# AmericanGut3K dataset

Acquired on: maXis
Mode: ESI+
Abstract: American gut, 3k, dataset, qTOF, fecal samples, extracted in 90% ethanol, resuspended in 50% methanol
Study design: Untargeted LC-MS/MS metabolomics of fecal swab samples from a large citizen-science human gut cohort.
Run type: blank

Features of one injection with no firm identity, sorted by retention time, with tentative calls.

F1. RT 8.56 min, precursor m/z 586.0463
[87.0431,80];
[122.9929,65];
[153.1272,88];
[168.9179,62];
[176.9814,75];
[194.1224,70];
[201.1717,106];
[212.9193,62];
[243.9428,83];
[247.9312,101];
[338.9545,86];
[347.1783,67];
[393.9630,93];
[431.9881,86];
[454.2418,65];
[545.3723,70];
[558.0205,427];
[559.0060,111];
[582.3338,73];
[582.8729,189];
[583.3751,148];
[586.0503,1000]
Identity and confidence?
By mass alone: 87.0431 C4H7O2+.

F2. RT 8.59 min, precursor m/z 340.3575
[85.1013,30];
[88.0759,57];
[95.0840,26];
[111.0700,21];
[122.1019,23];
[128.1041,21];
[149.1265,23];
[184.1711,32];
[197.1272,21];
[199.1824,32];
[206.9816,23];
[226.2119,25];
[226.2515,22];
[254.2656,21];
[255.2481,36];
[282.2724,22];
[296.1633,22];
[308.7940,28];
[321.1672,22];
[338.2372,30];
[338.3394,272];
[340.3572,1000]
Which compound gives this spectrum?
Tentative composition C22H46NO+.

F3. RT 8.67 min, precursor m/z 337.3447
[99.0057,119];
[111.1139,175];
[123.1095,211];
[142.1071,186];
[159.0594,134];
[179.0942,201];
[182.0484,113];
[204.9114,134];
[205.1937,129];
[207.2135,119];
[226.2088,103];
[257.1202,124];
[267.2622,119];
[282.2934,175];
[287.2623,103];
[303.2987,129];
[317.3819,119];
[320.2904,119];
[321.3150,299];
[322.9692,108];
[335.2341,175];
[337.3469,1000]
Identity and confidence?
Tentative composition C23H45O+. This scan alone may not settle the call. Some main peaks are unassigned, so the spectrum may be mixed.

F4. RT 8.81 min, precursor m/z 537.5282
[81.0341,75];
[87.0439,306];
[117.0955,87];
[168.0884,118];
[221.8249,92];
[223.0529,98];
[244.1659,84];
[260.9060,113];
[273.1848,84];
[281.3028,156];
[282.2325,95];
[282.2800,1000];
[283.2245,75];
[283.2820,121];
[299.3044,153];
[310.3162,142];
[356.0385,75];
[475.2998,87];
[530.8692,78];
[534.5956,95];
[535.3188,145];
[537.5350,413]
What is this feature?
By mass alone: 87.0439 C4H7O2+, 81.0341 C5H5O+.

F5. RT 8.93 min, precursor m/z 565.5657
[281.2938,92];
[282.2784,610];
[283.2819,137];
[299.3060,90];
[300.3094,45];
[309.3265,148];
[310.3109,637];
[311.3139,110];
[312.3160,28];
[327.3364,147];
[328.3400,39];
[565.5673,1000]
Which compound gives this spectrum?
Likely N-[2-(hexadecanoylamino)ethyl]octadecanamide, CCCCCCCCCCCCCCCCCC(=O)NCCNC(=O)CCCCCCCCCCCCCCC or a close isomer (C36H72N2O2, [M+H]+). Class: Fatty Acyls. Confidence 0.73.
Ranked candidates for C36H72N2O2 [M+H]+: N-[2-(hexadecanoylamino)ethyl]octadecanamide, CCCCCCCCCCCCCCCCCC(=O)NCCNC(=O)CCCCCCCCCCCCCCC, p=73% | something else, p=27%

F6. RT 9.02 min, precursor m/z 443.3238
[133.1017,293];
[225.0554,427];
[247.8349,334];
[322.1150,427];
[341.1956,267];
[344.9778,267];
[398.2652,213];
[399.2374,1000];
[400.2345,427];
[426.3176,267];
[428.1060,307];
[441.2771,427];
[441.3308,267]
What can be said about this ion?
Mass differences fit C2H7N to 398.2652. By mass alone: 133.1017 C10H13+.

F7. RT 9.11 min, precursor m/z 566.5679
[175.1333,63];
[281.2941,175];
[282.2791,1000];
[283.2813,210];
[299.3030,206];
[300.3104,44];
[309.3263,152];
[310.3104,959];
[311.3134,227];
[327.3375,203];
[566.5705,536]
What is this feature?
Likely N-[2-(hexadecanoylamino)ethyl]octadecanamide, CCCCCCCCCCCCCCCCCC(=O)NCCNC(=O)CCCCCCCCCCCCCCC or a close isomer (C36H72N2O2, [M+H]+). Class: Fatty Acyls. The selected precursor is its M+1 isotope peak. Confidence 0.74.

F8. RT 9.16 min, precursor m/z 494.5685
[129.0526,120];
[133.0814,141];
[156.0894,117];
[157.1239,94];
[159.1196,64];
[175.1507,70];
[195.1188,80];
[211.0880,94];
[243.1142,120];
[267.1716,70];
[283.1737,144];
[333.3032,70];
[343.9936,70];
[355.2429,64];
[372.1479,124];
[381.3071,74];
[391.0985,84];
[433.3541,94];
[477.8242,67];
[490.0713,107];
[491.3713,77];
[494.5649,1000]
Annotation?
Tentative composition C34H72N+. This scan alone may not settle the call.

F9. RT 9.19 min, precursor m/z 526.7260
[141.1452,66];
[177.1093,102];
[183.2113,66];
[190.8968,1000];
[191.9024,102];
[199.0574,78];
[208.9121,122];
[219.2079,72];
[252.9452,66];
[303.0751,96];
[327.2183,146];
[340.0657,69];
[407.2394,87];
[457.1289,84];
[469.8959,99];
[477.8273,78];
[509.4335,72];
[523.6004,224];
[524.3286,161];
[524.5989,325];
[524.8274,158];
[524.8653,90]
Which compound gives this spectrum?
Likely inorganic or metal-containing ion. This scan alone may not settle the call. Confidence 0.68.

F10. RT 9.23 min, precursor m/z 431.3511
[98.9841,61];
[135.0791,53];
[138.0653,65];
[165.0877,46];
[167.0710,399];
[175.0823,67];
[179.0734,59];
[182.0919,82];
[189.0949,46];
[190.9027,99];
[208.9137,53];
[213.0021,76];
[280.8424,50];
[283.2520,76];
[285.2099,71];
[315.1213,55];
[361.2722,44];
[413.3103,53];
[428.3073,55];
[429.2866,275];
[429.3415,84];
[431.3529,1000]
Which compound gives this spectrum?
Fragment formulas: 361.2722 C23H37O3+, 135.0791 C9H11O+. Tentative composition C28H47O3+.

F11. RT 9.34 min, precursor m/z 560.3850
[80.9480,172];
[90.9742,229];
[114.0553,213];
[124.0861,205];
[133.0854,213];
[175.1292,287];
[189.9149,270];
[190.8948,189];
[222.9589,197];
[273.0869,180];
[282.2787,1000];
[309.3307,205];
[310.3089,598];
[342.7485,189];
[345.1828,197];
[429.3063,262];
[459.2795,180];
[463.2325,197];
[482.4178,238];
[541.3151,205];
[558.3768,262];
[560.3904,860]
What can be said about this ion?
By mass alone: 124.0861 C6H10N3+, 114.0553 C5H8NO2+.

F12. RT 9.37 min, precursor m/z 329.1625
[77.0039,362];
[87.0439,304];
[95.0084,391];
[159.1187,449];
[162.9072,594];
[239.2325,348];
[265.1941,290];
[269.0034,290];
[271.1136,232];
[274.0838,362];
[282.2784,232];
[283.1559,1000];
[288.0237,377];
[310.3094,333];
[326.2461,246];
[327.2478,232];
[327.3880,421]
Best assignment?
Mass differences fit CH2O2 to 283.1559. By mass alone: 87.0439 C4H7O2+.

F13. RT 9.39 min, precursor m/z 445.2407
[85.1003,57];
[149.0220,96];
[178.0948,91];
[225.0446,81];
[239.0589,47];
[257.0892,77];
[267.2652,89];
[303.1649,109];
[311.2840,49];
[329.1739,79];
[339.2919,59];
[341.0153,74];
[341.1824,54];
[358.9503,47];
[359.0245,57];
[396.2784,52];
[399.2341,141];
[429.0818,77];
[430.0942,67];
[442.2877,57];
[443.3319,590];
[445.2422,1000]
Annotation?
Mass differences fit CH2O2 to 399.2341. By mass alone: 85.1003 C6H13+.

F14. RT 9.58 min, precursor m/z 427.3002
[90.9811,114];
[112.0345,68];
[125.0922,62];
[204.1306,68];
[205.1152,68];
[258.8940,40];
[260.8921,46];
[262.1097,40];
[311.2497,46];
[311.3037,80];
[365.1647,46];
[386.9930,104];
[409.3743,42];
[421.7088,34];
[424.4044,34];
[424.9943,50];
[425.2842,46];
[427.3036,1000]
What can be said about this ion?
Tentative composition C22H44NaO6+. This scan alone may not settle the call.

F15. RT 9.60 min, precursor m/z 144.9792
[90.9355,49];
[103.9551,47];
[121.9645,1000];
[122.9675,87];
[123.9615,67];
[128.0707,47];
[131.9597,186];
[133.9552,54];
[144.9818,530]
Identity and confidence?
Likely inorganic or metal-containing ion. Confidence 0.80.

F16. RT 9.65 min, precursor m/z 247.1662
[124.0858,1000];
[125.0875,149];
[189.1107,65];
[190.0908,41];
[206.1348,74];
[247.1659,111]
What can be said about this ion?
Ion formula C12H19N6+; adduct and structure open. This scan alone may not settle the call. Confidence 0.97.

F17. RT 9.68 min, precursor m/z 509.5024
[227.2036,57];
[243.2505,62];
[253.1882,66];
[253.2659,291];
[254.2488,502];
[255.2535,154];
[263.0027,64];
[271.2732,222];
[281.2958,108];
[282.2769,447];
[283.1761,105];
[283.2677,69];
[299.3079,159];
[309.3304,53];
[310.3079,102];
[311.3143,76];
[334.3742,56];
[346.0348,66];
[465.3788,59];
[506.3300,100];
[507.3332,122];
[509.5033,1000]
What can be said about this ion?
Tentative composition C32H65N2O2+. This scan alone may not settle the call.

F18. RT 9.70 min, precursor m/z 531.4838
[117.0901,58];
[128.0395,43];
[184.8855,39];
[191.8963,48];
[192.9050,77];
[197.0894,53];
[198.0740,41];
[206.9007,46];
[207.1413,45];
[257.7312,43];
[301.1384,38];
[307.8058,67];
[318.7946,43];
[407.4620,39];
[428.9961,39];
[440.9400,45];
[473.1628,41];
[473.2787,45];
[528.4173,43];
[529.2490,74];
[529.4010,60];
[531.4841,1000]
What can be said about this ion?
Tentative composition C32H64N2NaO2+. This ion alone may not settle the call.

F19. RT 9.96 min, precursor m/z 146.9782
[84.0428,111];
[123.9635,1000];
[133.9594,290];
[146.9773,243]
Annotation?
Likely inorganic or metal-containing ion. Confidence 0.80.

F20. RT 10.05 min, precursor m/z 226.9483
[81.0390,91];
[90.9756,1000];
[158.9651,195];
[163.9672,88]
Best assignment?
Likely inorganic or metal-containing ion. This scan alone may not settle the call. Confidence 0.52.

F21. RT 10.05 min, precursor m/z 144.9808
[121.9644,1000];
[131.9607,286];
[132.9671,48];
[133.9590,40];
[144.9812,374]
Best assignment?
Likely inorganic or metal-containing ion. Confidence 0.80.

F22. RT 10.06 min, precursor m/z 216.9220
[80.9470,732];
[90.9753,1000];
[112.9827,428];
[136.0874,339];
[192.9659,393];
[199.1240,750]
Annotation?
Tentative composition C5H4Cl3O3+. This scan alone may not settle the call.
